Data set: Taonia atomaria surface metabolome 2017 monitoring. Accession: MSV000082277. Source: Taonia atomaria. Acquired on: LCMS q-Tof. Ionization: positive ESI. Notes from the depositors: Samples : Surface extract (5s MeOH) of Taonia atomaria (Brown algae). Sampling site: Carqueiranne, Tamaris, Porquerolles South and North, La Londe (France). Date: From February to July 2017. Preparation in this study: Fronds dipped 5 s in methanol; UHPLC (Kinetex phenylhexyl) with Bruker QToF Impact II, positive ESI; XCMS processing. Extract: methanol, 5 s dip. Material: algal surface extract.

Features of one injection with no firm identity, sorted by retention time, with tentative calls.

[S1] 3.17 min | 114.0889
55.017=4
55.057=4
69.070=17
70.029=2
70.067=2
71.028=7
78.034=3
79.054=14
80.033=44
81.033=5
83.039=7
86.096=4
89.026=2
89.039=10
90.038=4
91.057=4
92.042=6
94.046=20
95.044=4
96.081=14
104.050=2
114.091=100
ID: The ion is C6H12NO+.

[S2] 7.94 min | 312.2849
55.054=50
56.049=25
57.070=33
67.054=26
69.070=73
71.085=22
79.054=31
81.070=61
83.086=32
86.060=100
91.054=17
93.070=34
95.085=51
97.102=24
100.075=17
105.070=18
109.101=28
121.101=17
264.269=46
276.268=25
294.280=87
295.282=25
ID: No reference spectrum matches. No formula scored well. By mass alone: 109.101 C8H13+, 105.070 C8H9+, 97.102 C7H13+, 95.085 C7H11+, 93.070 C7H9+, 91.054 C7H7+, 86.060 C4H8NO+, 83.086 C6H11+, 81.070 C6H9+, 79.054 C6H7+, 71.085 C5H11+, 69.070 C5H9+, 67.054 C5H7+, 57.070 C4H9+, 56.049 C3H6N+, 55.054 C4H7+. Often a marker: 91.054 (benzyl or tropylium); isomers are possible.

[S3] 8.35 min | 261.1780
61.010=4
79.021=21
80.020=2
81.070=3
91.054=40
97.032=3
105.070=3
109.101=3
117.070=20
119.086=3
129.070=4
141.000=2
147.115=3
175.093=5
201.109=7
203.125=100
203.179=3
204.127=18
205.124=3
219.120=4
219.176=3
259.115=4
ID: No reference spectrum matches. No formula scored well.

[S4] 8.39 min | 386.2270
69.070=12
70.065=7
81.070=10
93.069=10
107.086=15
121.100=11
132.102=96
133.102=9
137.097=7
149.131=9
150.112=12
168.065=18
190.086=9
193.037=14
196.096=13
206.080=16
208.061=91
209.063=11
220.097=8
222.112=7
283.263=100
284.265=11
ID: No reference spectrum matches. No formula scored well. By mass alone: 150.112 C6H16NO3+, 137.097 C9H13O+, 107.086 C8H11+, 93.069 C7H9+, 81.070 C6H9+, 70.065 C4H8N+, 69.070 C5H9+.

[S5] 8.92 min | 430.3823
81.070=2
311.294=100 <C20H39O2+ loss of C5H13NO2>
312.298=24
313.300=3
ID: [M]+ of C25H52NO4; a weak lead is bis(2-hydroxyethyl)-methyl-(2-octadecanoyloxyethyl)azanium, CCCCCCCCCCCCCCCCCC(=O)OCC[N+](C)(CCO)CCO or something close to it.
Ranked candidates: bis(2-hydroxyethyl)-methyl-(2-octadecanoyloxyethyl)azanium, CCCCCCCCCCCCCCCCCC(=O)OCC[N+](C)(CCO)CCO as [M]+, p=62% | 2-(2-prop-2-enoxyethoxy)ethyl octadecanoate, C=CCOCCOCCOC(=O)CCCCCCCCCCCCCCCCC as [M+NH4]+, p=4% | 2-[2-[2-(methylamino)ethoxy]ethoxy]ethyl octadecanoate, CCCCCCCCCCCCCCCCCC(=O)OCCOCCOCCNC as [M+H]+, p=3% | other, p=31%

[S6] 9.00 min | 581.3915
107.086=22 <C8H11+>
121.101=28 <C9H13+>
145.100=26 <C11H13+>
151.075=28 <C9H11O2+>
157.101=29 <C12H13+>
159.117=26 <C12H15+>
165.091=55 <C10H13O2+>
173.133=26
183.117=28 <C14H15+>
197.133=21 <C15H17+>
203.144=30 <C14H19O+>
207.137=29 <C13H19O2+>
209.133=26 <C16H17+>
221.134=24
221.154=100 <C14H21O2+>
235.148=23 <C18H19+>
247.148=25 <C19H19+>
263.179=27 <C20H23+>
489.336=96 <C33H45O3+ loss of C7H8>
490.341=21
491.350=50 <C33H47O3+ loss of C7H6>
581.399=56 <C40H53O3+ precursor>
ID: C40H53O3+; most likely C40H52O3 as [M+H]+. No structure assigned. Class: Prenol lipids.

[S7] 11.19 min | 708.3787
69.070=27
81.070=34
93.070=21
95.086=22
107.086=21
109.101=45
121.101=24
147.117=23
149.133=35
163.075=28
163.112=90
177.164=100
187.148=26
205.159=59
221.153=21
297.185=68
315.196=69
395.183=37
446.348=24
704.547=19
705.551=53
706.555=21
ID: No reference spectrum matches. No formula scored well. By mass alone: 149.133 C11H17+, 147.117 C11H15+, 121.101 C9H13+, 109.101 C8H13+, 107.086 C8H11+, 95.086 C7H11+, 93.070 C7H9+, 81.070 C6H9+, 69.070 C5H9+.

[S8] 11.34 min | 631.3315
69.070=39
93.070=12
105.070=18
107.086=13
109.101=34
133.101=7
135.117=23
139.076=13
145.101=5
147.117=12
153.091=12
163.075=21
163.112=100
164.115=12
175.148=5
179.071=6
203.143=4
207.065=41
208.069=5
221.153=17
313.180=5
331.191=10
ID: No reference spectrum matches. No formula scored well. By mass alone: 163.112 C11H15O+, 147.117 C11H15+, 145.101 C11H13+, 135.117 C10H15+, 133.101 C10H13+, 109.101 C8H13+, 107.086 C8H11+, 105.070 C8H9+, 93.070 C7H9+, 69.070 C5H9+.

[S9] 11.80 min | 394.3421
55.053=6 <C4H7+>
69.070=11 <C5H9+>
81.070=10 <C6H9+>
83.085=8 <C6H11+>
95.085=10 <C7H11+>
97.101=6 <C7H13+>
107.085=4 <C8H11+>
109.101=11 <C8H13+>
121.101=5 <C9H13+>
123.116=5 <C9H15+>
133.101=4 <C10H13+>
135.116=9 <C10H15+>
145.101=4 <C11H13+>
147.117=16 <C11H15+>
149.132=8 <C11H17+>
159.117=6 <C12H15+>
161.132=19 <C12H17+>
163.148=4 <C12H19+>
173.132=5 <C13H17+>
175.148=8 <C13H19+>
215.180=6 <C16H23+ loss of C12H21N>
394.347=100 <C28H44N+ precursor>
ID: Tentative composition C28H44N+.

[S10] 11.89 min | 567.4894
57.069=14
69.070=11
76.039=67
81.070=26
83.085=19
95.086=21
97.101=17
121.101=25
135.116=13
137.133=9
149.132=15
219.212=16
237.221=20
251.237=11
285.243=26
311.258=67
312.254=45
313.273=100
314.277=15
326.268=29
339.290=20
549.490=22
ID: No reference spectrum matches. No formula scored well. By mass alone: 149.132 C11H17+, 137.133 C10H17+, 135.116 C10H15+, 121.101 C9H13+, 97.101 C7H13+, 95.086 C7H11+, 83.085 C6H11+, 81.070 C6H9+, 76.039 C2H6NO2+, 69.070 C5H9+, 57.069 C4H9+.

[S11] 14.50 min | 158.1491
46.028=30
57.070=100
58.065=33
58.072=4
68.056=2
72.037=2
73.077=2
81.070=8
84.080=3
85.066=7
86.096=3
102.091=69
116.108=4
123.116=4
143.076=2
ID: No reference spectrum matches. No formula scored well.

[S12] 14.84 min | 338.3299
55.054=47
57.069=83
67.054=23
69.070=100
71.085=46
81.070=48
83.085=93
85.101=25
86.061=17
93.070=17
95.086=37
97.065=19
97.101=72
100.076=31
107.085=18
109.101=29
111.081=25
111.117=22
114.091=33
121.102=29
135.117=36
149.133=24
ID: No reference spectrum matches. No formula scored well. By mass alone: 135.117 C10H15+, 121.102 C9H13+, 114.091 C6H12NO+, 111.117 C8H15+, 111.081 C7H11O+, 109.101 C8H13+, 107.085 C8H11+, 97.101 C7H13+, 97.065 C6H9O+, 95.086 C7H11+, 93.070 C7H9+, 86.061 C4H8NO+, 85.101 C6H13+, 83.085 C6H11+, 81.070 C6H9+, 71.085 C5H11+, 69.070 C5H9+, 67.054 C5H7+, 57.069 C4H9+, 55.054 C4H7+.
